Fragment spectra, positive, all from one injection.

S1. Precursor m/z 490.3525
472.3423:100[C29H46NO4+ (H2O lost)] 89.0598:89 133.0860:40 73.0287:23[C3H5O2+] 128.0706:23[C6H10NO2+] 177.1124:17 87.0442:17[C4H7O2+] 473.3453:14 102.0550:12[C4H8NO2+] 215.1282:12[C11H19O4+] 81.0701:10[C6H9+] 237.0758:10[C12H13O5+] 80.0546:9 102.0675:9 137.0633:7 174.0729:7 67.0158:6 329.1091:6 124.0810:6 166.0901:6 188.1028:6 58.0418:6 90.0631:5 100.0756:5[C5H10NO+] 73.0650:5[C4H9O+] 152.0601:5 67.0546:5[C5H7+] 144.0772:5 95.0856:5[C7H11+] 311.0980:5 193.0494:5[C10H9O4+] 210.1176:5 71.0496:4[C4H7O+] 109.1009:4[C8H13+] 69.0702:4[C5H9+] 161.1325:4[C12H17+]
Assignment: Tentative composition C29H48NO5+. Confidence 0.83. It comes off at 4.3 min.

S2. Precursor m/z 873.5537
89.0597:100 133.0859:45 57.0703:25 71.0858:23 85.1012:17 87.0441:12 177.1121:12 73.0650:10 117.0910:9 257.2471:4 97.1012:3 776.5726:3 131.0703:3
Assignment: Small ions: 89.0597 C4H9O2+, 87.0441 C4H7O2+, 85.1012 C6H13+, 73.0650 C4H9O+, 71.0858 C5H11+, 57.0703 C4H9+. Possible markers: 89.0597 (polyethylene glycol unit). Formula: undetermined. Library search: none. It comes off at 6.1 min.

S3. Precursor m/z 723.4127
89.0598:100[C4H9O2+] 133.0860:53 87.0442:24[C4H7O2+] 183.1382:19[C11H19O2+] 139.1115:19[C9H15O+] 177.1126:16[C8H17O4+] 69.0702:11[C5H9+] 73.0649:11[C4H9O+] 93.0701:11[C7H9+] 73.0289:10[C3H5O2+] 81.0701:10[C6H9+] 121.1015:9[C9H13+] 188.1036:8 144.0772:8 79.0547:8[C6H7+] 723.4184:8[precursor] 67.0547:7[C5H7+] 67.0160:7[C2H4NaO+] 166.0902:6 310.1878:6 102.0676:6 288.1743:6 117.0913:6[C6H13O2+] 143.1069:5[C8H15O2+] 95.0856:3 221.1389:3 80.0549:3
Assignment: Tentative composition C33H64NaO15+. Another ion of the same compound would help confirm this. Confidence 0.64. It comes off at 4.7 min.

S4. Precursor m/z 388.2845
89.0598:100 133.0860:60 364.9097:40 346.8993:39 325.2525:37[C23H33O+ (CH5NO2 lost)] 147.1169:30[C11H15+] 371.2647:24 318.9040:24 336.9143:20 177.1120:15 353.2478:14[C24H33O2+ (H2O + NH3 lost)] 388.2858:13[precursor] 145.1010:10[C11H13+] 119.0855:10[C9H11+] 371.2239:10 95.0852:10[C7H11+] 161.1326:10[C12H17+] 107.0855:9[C8H11+] 81.0700:9[C6H9+] 335.2369:8[C24H31O+ (2 H2O + NH3 lost)] 87.0440:7[C4H7O2+] 365.9092:7 307.2416:6[C23H31+ (CH7NO3 lost)] 121.1008:6[C9H13+] 105.0698:6[C8H9+] 173.1324:6[C13H17+] 135.1167:6[C10H15+] 159.1169:6[C12H15+] 93.0699:6[C7H9+] 67.0546:5[C5H7+] 109.1012:5[C8H13+] 165.1272:5[C11H17O+] 347.8991:4 179.1429:4[C12H19O+] 55.0546:4[C4H7+] 131.0855:4
Assignment: Tentative composition C24H38NO3+. Confidence 0.63. It comes off at 5.0 min.

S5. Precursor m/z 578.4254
309.2780:100[C20H37O2+] 89.0597:25[C4H9O2+] 164.9207:17 133.0859:14 81.0700:9[C6H9+] 87.0441:8[C4H7O2+] 69.0701:8[C5H9+] 95.0854:8[C7H11+] 283.2638:7[C18H35O2+] 142.9389:7 71.0859:7[C5H11+] 310.2805:6 83.0857:6[C6H11+] 57.0704:6[C4H9+] 98.9840:6 103.0391:6[C4H7O3+] 97.1011:6[C7H13+] 67.0546:5[C5H7+] 85.1012:5[C6H13+] 109.1011:4[C8H13+] 177.1118:4[C8H17O4+] 55.0547:4[C4H7+] 73.0650:4 113.0595:4 121.1010:3 311.2950:3 59.0496:3
Assignment: Tentative composition C30H60NO9+. Confidence 0.56. It comes off at 8.1 min.
Chance of each structure for C30H56O9 [M+NH4]+: CCCCCCCCC=CCCCCCCCC(=O)OCCOCCOCCOCCOCCOCC(=O)O (in silico): 0.12; other: 0.88

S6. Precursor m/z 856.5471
89.0598:100[C4H9O2+] 133.0860:57 87.0442:20[C4H7O2+] 177.1122:14[C8H17O4+] 131.0704:6[C6H11O3+] 447.3489:4 103.0389:3
Assignment: Tentative composition C38H82NO19+. Class: Organooxygen compounds. Confidence 0.66. It comes off at 3.4 min.
Chance of each structure for C38H78O19 [M+NH4]+: CCC(CO)(COCCOCCOCCOCCOCCOCCOCCOCCO)COCCOCCOCCOCCOCCOCCOCCOCCO (in silico): 0.08; OCCOCCOCCOCCOCCOCCOCCOCCOCCCCOCCOCCOCCOCCOCCOCCOCCOCCOCCO: 0.04; other: 0.88

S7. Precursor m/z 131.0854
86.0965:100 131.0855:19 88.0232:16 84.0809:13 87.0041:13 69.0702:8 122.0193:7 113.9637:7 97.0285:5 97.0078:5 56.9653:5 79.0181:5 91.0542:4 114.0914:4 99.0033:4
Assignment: Small ions: 69.0702 C5H9+. Formula: undetermined. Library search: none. It comes off at 2.7 min.

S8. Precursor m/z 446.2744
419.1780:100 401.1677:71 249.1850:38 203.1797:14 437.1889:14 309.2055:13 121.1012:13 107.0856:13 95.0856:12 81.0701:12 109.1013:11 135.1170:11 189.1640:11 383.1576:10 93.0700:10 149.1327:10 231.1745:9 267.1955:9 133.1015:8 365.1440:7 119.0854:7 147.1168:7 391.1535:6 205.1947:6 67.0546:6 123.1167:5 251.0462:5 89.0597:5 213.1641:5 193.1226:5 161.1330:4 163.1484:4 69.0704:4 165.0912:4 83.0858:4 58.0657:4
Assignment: Likely formula C22H36O8 ([M+NH4]+, ion C22H40NO8+). Much of the strong signal is not assigned to this ion. It comes off at 5.6 min.

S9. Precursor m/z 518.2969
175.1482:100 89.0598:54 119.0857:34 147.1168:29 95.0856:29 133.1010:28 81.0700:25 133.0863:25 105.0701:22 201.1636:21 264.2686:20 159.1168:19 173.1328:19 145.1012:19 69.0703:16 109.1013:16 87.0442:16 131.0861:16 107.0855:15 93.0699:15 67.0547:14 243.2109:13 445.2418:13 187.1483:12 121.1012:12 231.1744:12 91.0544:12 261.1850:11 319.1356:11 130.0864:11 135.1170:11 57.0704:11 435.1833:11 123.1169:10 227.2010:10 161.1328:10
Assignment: Ranked ion formulas (unconfirmed): C25H44NO10+, score 0.51. If C25H44NO10+: main product ions: 445.2418 C22H37O9+, 264.2686 C18H34N+, 261.1850 C17H25O2+, 243.2109 C18H27+, 231.1744 C16H23O+, 227.2010 C14H27O2+, 201.1636 C15H21+, 187.1483 C14H19+, 175.1482 C13H19+, 173.1328 C13H17+, 161.1328 C12H17+, 159.1168 C12H15+, 147.1168 C11H15+, 145.1012 C11H13+, 135.1170 C10H15+, 131.0861 C10H11+, 123.1169 C9H15+, 121.1012 C9H13+, 119.0857 C9H11+, 109.1013 C8H13+, 107.0855 C8H11+, 105.0701 C8H9+, 95.0856 C7H11+, 93.0699 C7H9+, 91.0544 C7H7+, 89.0598 C4H9O2+, 87.0442 C4H7O2+, 81.0700 C6H9+, 69.0703 C5H9+, 67.0547 C5H7+, 57.0704 C4H9+. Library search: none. It comes off at 5.8 min.

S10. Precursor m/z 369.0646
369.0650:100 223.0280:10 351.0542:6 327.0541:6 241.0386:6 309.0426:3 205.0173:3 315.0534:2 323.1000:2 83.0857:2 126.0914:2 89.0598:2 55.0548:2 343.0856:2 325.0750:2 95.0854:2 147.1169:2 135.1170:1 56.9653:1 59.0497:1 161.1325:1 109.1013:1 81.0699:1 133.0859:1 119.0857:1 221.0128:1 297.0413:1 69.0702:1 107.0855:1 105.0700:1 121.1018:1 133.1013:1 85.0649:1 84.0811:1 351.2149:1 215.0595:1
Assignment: Precursor loses H2O to 351.0542, C2H2O to 327.0541, CO2 to 325.0750, C2H4O2 to 309.0426. Small ions: 161.1325 C12H17+, 147.1169 C11H15+, 135.1170 C10H15+, 121.1018 C9H13+, 119.0857 C9H11+, 109.1013 C8H13+, 107.0855 C8H11+, 105.0700 C8H9+, 95.0854 C7H11+, 89.0598 C4H9O2+, 85.0649 C5H9O+, 84.0811 C5H10N+, 83.0857 C6H11+, 81.0699 C6H9+, 69.0702 C5H9+, 59.0497 C3H7O+, 55.0548 C4H7+. Possible markers: 89.0598 (polyethylene glycol unit). Formula: undetermined. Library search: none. It comes off at 3.9 min.

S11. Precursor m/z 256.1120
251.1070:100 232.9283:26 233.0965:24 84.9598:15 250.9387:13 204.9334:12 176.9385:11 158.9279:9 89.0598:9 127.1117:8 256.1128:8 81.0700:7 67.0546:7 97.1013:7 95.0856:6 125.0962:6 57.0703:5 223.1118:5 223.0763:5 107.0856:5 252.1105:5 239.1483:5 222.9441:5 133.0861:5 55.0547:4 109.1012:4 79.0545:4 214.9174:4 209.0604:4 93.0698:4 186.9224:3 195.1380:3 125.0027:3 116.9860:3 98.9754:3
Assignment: Small ions: 107.0856 C8H11+, 97.1013 C7H13+, 95.0856 C7H11+, 89.0598 C4H9O2+, 81.0700 C6H9+, 67.0546 C5H7+, 57.0703 C4H9+. Formula: undetermined. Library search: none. It comes off at 4.9 min.

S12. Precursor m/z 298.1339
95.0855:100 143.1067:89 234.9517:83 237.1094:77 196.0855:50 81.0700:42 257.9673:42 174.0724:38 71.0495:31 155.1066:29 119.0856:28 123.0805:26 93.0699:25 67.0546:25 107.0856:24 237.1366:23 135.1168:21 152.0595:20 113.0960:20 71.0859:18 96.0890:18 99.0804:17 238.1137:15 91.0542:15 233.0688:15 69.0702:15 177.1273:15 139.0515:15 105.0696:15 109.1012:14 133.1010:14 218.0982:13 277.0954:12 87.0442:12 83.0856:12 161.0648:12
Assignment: Small ions: 119.0856 C9H11+, 107.0856 C8H11+, 105.0696 C8H9+, 95.0855 C7H11+, 93.0699 C7H9+, 91.0542 C7H7+, 87.0442 C4H7O2+, 83.0856 C6H11+, 81.0700 C6H9+, 71.0859 C5H11+, 71.0495 C4H7O+, 69.0702 C5H9+, 67.0546 C5H7+. Possible markers: 91.0542 (benzyl or tropylium). Formula: undetermined. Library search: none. It comes off at 4.5 min.

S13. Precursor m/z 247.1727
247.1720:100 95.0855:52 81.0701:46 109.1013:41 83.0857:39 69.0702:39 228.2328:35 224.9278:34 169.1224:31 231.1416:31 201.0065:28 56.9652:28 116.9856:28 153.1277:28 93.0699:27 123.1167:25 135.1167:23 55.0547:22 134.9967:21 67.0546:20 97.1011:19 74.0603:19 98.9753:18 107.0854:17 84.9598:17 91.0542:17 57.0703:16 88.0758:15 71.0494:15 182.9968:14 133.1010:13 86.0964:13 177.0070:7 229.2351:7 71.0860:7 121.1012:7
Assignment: Small ions: 97.1011 C7H13+, 83.0857 C6H11+, 71.0860 C5H11+, 71.0494 C4H7O+, 69.0702 C5H9+, 57.0703 C4H9+, 55.0547 C4H7+. Formula: undetermined. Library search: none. It comes off at 4.5 min.

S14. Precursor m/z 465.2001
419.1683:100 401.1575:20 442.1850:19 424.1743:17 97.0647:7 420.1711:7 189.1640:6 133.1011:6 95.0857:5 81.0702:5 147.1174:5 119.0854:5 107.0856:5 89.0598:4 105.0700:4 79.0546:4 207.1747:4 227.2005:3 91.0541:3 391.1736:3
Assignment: Small ions: 147.1174 C11H15+, 95.0857 C7H11+, 81.0702 C6H9+. Formula: undetermined. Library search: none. It comes off at 5.4 min.

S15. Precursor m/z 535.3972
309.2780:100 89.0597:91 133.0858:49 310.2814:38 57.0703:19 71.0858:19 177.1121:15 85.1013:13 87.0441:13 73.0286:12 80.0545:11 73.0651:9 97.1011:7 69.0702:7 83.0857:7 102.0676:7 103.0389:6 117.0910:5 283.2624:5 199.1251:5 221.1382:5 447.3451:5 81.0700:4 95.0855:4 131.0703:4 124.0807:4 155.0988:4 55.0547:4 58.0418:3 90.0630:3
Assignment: Small ions: 103.0389 C4H7O3+, 97.1011 C7H13+, 89.0597 C4H9O2+, 87.0441 C4H7O2+, 85.1013 C6H13+, 83.0857 C6H11+, 73.0651 C4H9O+, 73.0286 C3H5O2+, 71.0858 C5H11+, 69.0702 C5H9+, 57.0703 C4H9+. Possible markers: 89.0597 (polyethylene glycol unit). Formula: undetermined. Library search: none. It comes off at 8.1 min.

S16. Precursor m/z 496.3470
241.1798:100[C14H25O3+] 217.1049:69 171.1381:56[C10H19O2+] 143.1068:39[C8H15O2+] 89.0598:25[C4H9O2+] 81.0702:20[C6H9+] 95.0855:19[C7H11+] 218.1083:17 133.0860:15 99.0804:12[C6H11O+] 71.0859:10[C5H11+] 101.0599:10[C5H9O2+] 147.1165:10[C11H15+] 89.0234:9[C3H5O3+] 88.0757:9 109.1013:8[C8H13+] 119.0854:8[C9H11+] 247.1152:8 167.0499:8[C12H7O+] 93.0701:7[C7H9+] 377.1916:7 67.0545:7[C5H7+] 69.0702:7[C5H9+] 121.1012:7[C9H13+] 105.0702:7[C8H9+] 317.1710:7 107.0856:6[C8H11+] 79.0546:6[C6H7+] 133.1016:6 87.0442:6[C4H7O2+] 161.1329:6[C12H17+] 91.0543:5[C7H7+] 57.0705:5[C4H9+] 148.1202:5 137.0602:5[C8H9O2+] 242.1834:5
Assignment: Likely formula C24H46O9 ([M+NH4]+, ion C24H50NO9+). A better scan would help confirm this. Confidence 0.83. It comes off at 5.2 min.

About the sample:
Sample origin: Homo sapiens
MS platform: Q Exactive
Study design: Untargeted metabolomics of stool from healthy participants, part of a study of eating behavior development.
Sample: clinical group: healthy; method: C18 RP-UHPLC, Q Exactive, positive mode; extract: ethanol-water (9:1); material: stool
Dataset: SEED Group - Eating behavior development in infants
